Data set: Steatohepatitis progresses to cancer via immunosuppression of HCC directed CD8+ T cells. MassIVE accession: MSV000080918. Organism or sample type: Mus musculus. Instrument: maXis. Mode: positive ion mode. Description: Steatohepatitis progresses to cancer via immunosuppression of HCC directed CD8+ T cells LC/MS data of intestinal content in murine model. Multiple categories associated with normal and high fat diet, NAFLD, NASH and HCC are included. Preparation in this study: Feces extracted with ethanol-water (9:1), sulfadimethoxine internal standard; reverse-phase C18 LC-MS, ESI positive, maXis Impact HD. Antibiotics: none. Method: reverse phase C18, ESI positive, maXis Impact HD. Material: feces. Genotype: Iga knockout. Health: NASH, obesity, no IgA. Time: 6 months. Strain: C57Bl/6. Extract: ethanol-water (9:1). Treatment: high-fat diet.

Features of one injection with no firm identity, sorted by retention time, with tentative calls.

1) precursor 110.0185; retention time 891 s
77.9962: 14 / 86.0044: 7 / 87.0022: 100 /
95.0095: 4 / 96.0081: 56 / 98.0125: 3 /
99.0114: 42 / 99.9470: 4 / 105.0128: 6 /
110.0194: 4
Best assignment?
Reads as magnesium adduct ion (MgC2H7O2Na+). Confidence 0.81.

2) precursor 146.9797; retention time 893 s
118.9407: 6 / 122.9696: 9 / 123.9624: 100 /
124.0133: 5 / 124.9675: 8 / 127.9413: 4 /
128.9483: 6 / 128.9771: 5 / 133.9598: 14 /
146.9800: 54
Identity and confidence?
Reads as inorganic or metal-containing ion. Confidence 0.80.

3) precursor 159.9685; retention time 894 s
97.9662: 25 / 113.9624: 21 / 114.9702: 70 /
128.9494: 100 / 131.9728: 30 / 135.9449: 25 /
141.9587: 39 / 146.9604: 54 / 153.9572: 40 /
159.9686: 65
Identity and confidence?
Reads as inorganic or metal-containing ion. Confidence 0.80.

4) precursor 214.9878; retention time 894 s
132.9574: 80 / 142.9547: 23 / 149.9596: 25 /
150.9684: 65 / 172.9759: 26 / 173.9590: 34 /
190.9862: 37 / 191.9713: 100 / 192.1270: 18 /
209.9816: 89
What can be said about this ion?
Reads as inorganic or metal-containing ion. Confidence 0.80.

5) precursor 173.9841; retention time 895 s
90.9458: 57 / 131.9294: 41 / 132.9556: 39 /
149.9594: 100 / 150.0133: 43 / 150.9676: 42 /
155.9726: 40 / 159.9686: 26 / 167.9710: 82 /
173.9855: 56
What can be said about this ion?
Reads as inorganic or metal-containing ion. Confidence 0.80.

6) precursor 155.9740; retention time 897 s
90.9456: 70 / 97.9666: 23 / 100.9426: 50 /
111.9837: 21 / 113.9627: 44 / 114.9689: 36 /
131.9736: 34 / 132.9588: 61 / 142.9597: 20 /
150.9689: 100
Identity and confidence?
Reads as inorganic or metal-containing ion. Confidence 0.80.

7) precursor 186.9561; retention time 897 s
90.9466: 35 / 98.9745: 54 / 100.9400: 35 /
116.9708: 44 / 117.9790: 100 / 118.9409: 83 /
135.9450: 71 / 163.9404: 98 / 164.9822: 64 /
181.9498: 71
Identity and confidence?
Reads as inorganic or metal-containing ion. Confidence 0.65.

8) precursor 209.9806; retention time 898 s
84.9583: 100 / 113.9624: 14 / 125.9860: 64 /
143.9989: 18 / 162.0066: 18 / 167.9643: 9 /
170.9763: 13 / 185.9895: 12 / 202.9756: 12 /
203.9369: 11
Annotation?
Reads as inorganic or metal-containing ion. Confidence 0.65.

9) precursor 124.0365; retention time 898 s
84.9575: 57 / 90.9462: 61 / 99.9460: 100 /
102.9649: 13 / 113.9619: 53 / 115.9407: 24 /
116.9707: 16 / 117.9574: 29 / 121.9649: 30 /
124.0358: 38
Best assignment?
Reads as inorganic or metal-containing ion. Confidence 0.80.

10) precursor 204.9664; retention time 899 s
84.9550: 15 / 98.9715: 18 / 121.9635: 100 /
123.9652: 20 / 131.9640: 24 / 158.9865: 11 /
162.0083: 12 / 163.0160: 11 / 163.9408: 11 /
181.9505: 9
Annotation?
Reads as inorganic or metal-containing ion. Confidence 0.65.
